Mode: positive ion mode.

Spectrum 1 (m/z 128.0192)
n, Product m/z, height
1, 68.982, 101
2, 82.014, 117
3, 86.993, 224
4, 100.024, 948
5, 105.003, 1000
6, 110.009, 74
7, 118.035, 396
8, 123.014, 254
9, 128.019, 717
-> Probably not a sample metabolite as such: magnesium adduct ion, MgC3H6NO3+. Estimated probability 0.73. It comes off at 15 s.

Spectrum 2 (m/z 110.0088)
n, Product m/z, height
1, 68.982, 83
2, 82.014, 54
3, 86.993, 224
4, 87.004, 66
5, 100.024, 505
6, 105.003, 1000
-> Probably not a sample metabolite as such: magnesium adduct ion, MgC3H4NO2+. Estimated probability 0.97. It comes off at 15 s.

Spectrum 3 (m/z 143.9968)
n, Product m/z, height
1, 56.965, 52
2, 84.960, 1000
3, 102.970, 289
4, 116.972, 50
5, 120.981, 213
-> Likely inorganic or metal-containing ion. Estimated probability 0.80. It comes off at 18 s.

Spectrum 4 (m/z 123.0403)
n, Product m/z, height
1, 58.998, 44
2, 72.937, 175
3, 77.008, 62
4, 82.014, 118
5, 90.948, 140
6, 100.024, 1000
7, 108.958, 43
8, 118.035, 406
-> Probably not a sample metabolite as such: magnesium adduct ion, MgC4H7N2O+. This scan alone may not settle the call. Estimated probability 0.90. It comes off at 18 s.

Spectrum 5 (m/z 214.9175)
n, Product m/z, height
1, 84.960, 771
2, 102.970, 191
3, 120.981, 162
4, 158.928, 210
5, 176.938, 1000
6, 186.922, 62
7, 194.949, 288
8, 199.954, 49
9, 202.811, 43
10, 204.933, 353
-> Likely inorganic or metal-containing ion. Estimated probability 0.80. It comes off at 18 s.

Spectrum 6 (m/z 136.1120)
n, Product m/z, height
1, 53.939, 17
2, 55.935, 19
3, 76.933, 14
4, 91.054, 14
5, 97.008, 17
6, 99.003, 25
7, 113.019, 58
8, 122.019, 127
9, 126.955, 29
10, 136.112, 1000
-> Best ion formula, uncertain: C9H14N+. It comes off at 24 s.

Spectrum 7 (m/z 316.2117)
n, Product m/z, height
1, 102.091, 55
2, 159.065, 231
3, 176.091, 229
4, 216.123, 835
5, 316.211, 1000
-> Tentatively COC(=O)CCC(=O)OCCN1C(C)(C)CC(O)CC1(C)C (C16H29NO5, [M+H]+). Estimated probability 0.64. It comes off at 61 s.
Peak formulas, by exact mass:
- 102.091 = C5H12NO+
- 159.065 = C7H11O4+
- 176.091 = C7H14NO4+
- 216.123 = C10H18NO4+
- 316.211 = precursor
Chance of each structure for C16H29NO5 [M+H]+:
- COC(=O)CCC(=O)OCCN1C(C)(C)CC(O)CC1(C)C 0.64
- C=C(CC(=O)OC)OOCCN1C(C)(C)CC(O)CC1(C)C 0.06
- COC(=O)CCC(=O)OCCN1C(C)(C)CCC(O)C1(C)C 0.03
- none of these 0.27

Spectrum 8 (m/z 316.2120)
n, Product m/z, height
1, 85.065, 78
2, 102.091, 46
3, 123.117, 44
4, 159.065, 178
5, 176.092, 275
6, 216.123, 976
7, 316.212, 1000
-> Tentatively COC(=O)CCC(=O)OCCN1C(C)(C)CC(O)CC1(C)C (C16H29NO5, [M+H]+). Estimated probability 0.65. It comes off at 83 s.
Peak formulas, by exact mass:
- 85.065 = C5H9O+
- 102.091 = C5H12NO+
- 123.117 = C9H15+
- 159.065 = C7H11O4+
- 176.092 = C7H14NO4+
- 216.123 = C10H18NO4+
- 316.212 = precursor
Chance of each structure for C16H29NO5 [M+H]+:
- COC(=O)CCC(=O)OCCN1C(C)(C)CC(O)CC1(C)C 0.65
- C=C(CC(=O)OC)OOCCN1C(C)(C)CC(O)CC1(C)C 0.06
- COC(=O)CCC(=O)OCCN1C(C)(C)CCC(O)C1(C)C 0.03
- none of these 0.26

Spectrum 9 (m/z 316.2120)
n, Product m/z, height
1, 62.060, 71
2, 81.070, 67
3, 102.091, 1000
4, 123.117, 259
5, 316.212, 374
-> Ion C16H30NO5+, likely [M+H]+ of C16H29NO5; structure open. Class: Fatty Acyls. Estimated probability 0.89. It comes off at 114 s.
Peak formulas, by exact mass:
- 62.060 = C2H8NO+
- 81.070 = C6H9+
- 102.091 = C5H12NO+
- 123.117 = C9H15+
- 316.212 = precursor
Chance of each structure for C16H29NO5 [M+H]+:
- COC(=O)CCC(=O)OCCN1C(C)(C)CC(O)CC1(C)C 0.11
- CC1(C)CC(OC(=O)CCCC(=O)O)CC(C)(C)N1CCO (in silico) 0.03
- COC(=O)CCC(=O)OC1CC(C)(C)N(CCO)C(C)(C)C1 (in silico) 0.03
- none of these 0.83

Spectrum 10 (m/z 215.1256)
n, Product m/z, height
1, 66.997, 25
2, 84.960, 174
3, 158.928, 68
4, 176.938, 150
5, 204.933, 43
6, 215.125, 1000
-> Likely inorganic or metal-containing ion. Estimated probability 0.80. It comes off at 117 s.

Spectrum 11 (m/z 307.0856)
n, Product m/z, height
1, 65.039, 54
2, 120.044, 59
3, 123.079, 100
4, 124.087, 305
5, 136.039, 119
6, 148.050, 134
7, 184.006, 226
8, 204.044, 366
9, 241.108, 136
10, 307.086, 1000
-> [M+H]+ of C13H14N4O3S, probably Cc1cc(C)nc(NS(=O)(=O)c2ccc(NC=O)cc2)n1. Class: Benzene and substituted derivatives. Estimated probability 0.72. It comes off at 142 s.
Peak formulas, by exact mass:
- 65.039 = C5H5+
- 120.044 = C7H6NO+ from *c1ccc(NC=O)cc1
- 123.079 = C6H9N3+•
- 124.087 = C6H10N3+ from *Nc1nc(C)cc(C)n1
- 136.039 = C7H6NO2+
- 148.050 = C7H6N3O+
- 184.006 = C7H6NO3S+ from *S(=O)(=O)c1ccc(NC=O)cc1
- 204.044 = C6H10N3O3S+
- 241.108 = C13H13N4O+ (loss of H2O2S)
- 307.086 = precursor
Chance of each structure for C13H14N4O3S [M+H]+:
- Cc1cc(C)nc(NS(=O)(=O)c2ccc(NC=O)cc2)n1 0.72
- none of these 0.28

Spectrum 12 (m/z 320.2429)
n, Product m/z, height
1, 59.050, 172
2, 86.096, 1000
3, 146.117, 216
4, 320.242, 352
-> Best ion formula, uncertain: C16H34NO5+. Another ion of the same compound would help confirm this. Estimated probability 0.50. It comes off at 144 s.
Peak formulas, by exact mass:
- 59.050 = C3H7O+
- 86.096 = C5H12N+
- 146.117 = C7H16NO2+
- 320.242 = precursor

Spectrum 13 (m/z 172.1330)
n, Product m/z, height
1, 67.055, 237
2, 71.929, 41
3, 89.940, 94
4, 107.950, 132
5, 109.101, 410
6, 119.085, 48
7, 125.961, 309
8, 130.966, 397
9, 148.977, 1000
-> Ion C9H18NO2+, likely [M+NH4]+ of C9H14O2; structure open. Some main peaks are unassigned, so the spectrum may be mixed. It comes off at 154 s.

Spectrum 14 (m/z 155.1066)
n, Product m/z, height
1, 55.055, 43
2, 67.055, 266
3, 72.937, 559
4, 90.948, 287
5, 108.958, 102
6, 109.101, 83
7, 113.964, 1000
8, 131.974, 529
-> Ion C9H15O2+, likely [M+H]+ of C9H14O2; structure open. Some main peaks are unassigned, so the spectrum may be mixed. It comes off at 157 s.

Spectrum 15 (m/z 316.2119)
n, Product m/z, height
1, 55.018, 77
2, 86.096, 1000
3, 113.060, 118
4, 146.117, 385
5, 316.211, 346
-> Ion C16H30NO5+, likely [M+H]+ of C16H29NO5; structure open. This scan alone may not settle the call. Estimated probability 0.84. It comes off at 183 s.
Peak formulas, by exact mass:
- 55.018 = C3H3O+
- 86.096 = C5H12N+
- 113.060 = C6H9O2+
- 146.117 = C7H16NO2+
- 316.211 = precursor
Chance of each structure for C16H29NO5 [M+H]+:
- CC(C)CC(NC(=O)CCCCCCCCC(=O)O)C(=O)O (in silico) 0.08
- CCC(C)C(NC(=O)CCCCCCCCC(=O)O)C(=O)O (in silico) 0.04
- none of these 0.88

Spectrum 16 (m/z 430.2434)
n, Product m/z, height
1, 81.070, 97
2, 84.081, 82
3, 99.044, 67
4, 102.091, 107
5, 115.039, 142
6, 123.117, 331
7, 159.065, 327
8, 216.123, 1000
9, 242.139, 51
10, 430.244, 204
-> [M+H]+ of C21H35NO8, probably COC(=O)CCC(=O)OCCN1C(C)(C)CC(OC(=O)CCC(=O)OC)CC1(C)C. Class: Carboxylic acids and derivatives. Estimated probability 0.78. It comes off at 186 s.
Peak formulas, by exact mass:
- 81.070 = C6H9+
- 84.081 = C5H10N+ tetrahydropyridinium (piperidine type)
- 99.044 = C5H7O2+
- 102.091 = C5H12NO+
- 115.039 = C5H7O3+ from *C(=O)CCC(=O)OC
- 123.117 = C9H15+
- 159.065 = C7H11O4+ from *CCOC(=O)CCC(=O)OC
- 216.123 = C10H18NO4+
- 242.139 = C12H20NO4+
- 430.244 = precursor
Chance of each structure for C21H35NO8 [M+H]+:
- COC(=O)CCC(=O)OCCN1C(C)(C)CC(OC(=O)CCC(=O)OC)CC1(C)C 0.78
- none of these 0.22

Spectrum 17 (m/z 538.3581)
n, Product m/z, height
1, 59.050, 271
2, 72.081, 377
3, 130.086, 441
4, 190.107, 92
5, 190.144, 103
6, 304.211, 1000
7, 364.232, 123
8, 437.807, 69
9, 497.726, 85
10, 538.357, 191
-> Tentative formulas, best first: C26H52NO10+ (score 0.69, explains 67%). Under C26H52NO10+: fragment formulas: 304.211 C15H30NO5+, 190.144 C9H20NO3+, 190.107 C8H16NO4+, 59.050 C3H7O+. It comes off at 208 s.

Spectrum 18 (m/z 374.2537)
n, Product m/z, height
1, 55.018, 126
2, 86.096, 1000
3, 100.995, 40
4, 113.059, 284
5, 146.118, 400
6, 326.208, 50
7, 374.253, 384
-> Composition C19H36NO6+; not identified further. This scan alone may not settle the call. Estimated probability 0.91. It comes off at 219 s.
Peak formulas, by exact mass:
- 55.018 = C3H3O+
- 86.096 = C5H12N+
- 113.059 = C6H9O2+
- 146.118 = C7H16NO2+
- 374.253 = precursor

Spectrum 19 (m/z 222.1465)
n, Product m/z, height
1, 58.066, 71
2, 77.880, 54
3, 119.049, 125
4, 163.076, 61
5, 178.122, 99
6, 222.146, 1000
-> Composition C11H21NNaO2+; not identified further. Another ion of the same compound would help confirm this. It comes off at 226 s.

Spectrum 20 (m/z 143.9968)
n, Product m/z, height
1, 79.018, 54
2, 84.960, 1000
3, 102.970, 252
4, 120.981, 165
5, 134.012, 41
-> Likely inorganic or metal-containing ion. Estimated probability 0.80. It comes off at 247 s.

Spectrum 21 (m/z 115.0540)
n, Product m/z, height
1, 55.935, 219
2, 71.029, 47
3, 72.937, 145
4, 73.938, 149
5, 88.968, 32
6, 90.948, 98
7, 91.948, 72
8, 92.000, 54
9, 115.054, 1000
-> Likely inorganic or metal-containing ion. This scan alone may not settle the call. Estimated probability 0.78. It comes off at 264 s.

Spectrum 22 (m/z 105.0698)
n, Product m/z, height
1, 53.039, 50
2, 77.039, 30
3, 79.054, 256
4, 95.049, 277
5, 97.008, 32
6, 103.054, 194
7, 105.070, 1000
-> Composition C8H9+; not identified further. It comes off at 264 s.

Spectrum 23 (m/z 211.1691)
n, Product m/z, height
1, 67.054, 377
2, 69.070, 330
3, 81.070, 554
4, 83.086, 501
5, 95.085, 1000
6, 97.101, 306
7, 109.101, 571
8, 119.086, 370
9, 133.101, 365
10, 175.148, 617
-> Probably FA 13:1;O, C13H24O3, as [M+H-H2O]+. Estimated probability 0.74. It comes off at 281 s.
Peak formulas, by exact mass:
- 67.054 = C5H7+
- 69.070 = C5H9+
- 81.070 = C6H9+
- 83.086 = C6H11+
- 95.085 = C7H11+
- 97.101 = C7H13+
- 109.101 = C8H13+
- 133.101 = C10H13+ (loss of C3H10O2)
- 175.148 = C13H19+ (loss of 2 H2O)

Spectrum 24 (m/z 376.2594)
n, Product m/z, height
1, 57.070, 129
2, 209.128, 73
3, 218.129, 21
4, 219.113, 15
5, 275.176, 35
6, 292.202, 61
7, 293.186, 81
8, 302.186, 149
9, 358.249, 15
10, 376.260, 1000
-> [M+H]+ of C21H33N3O3, probably CC(C)(C)C(=O)Nc1cc(NC(=O)C(C)(C)C)cc(NC(=O)C(C)(C)C)c1. Class: Benzene and substituted derivatives. Estimated probability 0.75. It comes off at 320 s.
Peak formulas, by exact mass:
- 57.070 = C4H9+ from *C(C)(C)C
- 209.128 = C11H17N2O2+
- 218.129 = C12H16N3O+
- 219.113 = C12H15N2O2+
- 275.176 = C16H23N2O2+ from *c1cc(NC(=O)C(C)(C)C)cc(NC(=O)C(C)(C)C)c1
- 292.202 = C16H26N3O2+ from *Nc1cc(NC(=O)C(C)(C)C)cc(NC(=O)C(C)(C)C)c1
- 293.186 = C16H25N2O3+ (loss of C5H9N)
- 302.186 = C17H24N3O2+ (loss of C4H10O)
- 358.249 = C21H32N3O2+ (loss of H2O)
- 376.260 = precursor
Chance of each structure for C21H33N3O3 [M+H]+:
- CC(C)(C)C(=O)Nc1cc(NC(=O)C(C)(C)C)cc(NC(=O)C(C)(C)C)c1 0.75
- none of these 0.25

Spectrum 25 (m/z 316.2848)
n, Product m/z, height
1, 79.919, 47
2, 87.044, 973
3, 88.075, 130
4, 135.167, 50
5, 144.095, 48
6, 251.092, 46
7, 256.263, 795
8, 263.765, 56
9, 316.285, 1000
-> [M+H]+ of C18H37NO3; a weak lead is 2-[dodecyl(2-hydroxyethyl)amino]ethyl acetate, CCCCCCCCCCCCN(CCO)CCOC(C)=O or something close to it. Estimated probability 0.51. It comes off at 324 s.
Peak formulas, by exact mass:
- 87.044 = C4H7O2+
- 88.075 = C4H10NO+
- 256.263 = C16H34NO+ (loss of C2H4O2)
- 316.285 = precursor
Chance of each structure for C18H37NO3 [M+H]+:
- 2-[dodecyl(2-hydroxyethyl)amino]ethyl acetate, CCCCCCCCCCCCN(CCO)CCOC(C)=O 0.35
- none of these 0.65

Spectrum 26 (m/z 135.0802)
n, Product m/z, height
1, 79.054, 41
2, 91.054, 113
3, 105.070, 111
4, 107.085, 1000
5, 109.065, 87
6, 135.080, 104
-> Ion C9H11O+, likely [M+H]+ of C9H10O; structure open. Class: Benzene and substituted derivatives. Estimated probability 0.88. It comes off at 332 s.
Peak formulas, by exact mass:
- 79.054 = C6H7+ (loss of C3H4O)
- 91.054 = C7H7+ (loss of C2H4O)
- 105.070 = C8H9+ (loss of CH2O)
- 107.085 = C8H11+ (loss of CO)
- 109.065 = C7H9O+ (loss of C2H2)
- 135.080 = precursor
Chance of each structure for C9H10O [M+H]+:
- 3,4-Dimethylbenzaldehyde, Cc1ccc(C=O)cc1C 0.15
- 2,4-Dimethylbenzaldehyde, Cc1ccc(C=O)c(C)c1 0.07
- 3,5-Dimethylbenzaldehyde, Cc1cc(C)cc(C=O)c1 0.04
- none of these 0.74

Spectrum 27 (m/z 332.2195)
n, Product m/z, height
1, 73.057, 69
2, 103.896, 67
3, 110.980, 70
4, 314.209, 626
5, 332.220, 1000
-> Best ion formula, uncertain: C18H31NNaO3+. Estimated probability 0.88. It comes off at 349 s.
Peak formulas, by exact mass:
- 314.209 = C18H29NNaO2+ (loss of H2O)
- 332.220 = precursor

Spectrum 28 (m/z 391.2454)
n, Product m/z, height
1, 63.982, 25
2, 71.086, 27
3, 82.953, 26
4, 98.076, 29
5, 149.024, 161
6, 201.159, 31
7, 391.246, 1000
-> Ion C21H36NaO5+, likely [M+Na]+ of C21H36O5; structure open. This scan alone may not settle the call. Estimated probability 0.86. It comes off at 363 s.
Peak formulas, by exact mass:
- 71.086 = C5H11+
- 149.024 = C8H5O3+
- 391.246 = precursor

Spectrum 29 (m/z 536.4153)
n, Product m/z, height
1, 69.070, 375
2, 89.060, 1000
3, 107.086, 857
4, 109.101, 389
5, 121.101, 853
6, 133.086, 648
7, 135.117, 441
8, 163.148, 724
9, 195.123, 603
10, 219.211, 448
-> Ion C28H58NO8+, likely [M+NH4]+ of C28H54O8; structure open. Estimated probability 0.76. It comes off at 372 s.
Peak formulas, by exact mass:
- 69.070 = C5H9+
- 107.086 = C8H11+
- 109.101 = C8H13+
- 121.101 = C9H13+
- 135.117 = C10H15+
- 163.148 = C12H19+
- 195.123 = C8H19O5+
- 219.211 = C16H27+

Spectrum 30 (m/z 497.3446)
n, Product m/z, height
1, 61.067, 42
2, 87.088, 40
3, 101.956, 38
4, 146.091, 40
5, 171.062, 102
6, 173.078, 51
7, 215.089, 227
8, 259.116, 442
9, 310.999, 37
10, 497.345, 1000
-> Best ion formula, uncertain: C26H50NaO7+. Estimated probability 0.64. It comes off at 373 s.
Peak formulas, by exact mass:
- 171.062 = C6H12NaO4+
- 173.078 = C6H14NaO4+
- 215.089 = C8H16NaO5+
- 259.116 = C10H20NaO6+
- 497.345 = precursor

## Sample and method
Source given for the study: environmental samples
Acquired on: Q Exactive
Method: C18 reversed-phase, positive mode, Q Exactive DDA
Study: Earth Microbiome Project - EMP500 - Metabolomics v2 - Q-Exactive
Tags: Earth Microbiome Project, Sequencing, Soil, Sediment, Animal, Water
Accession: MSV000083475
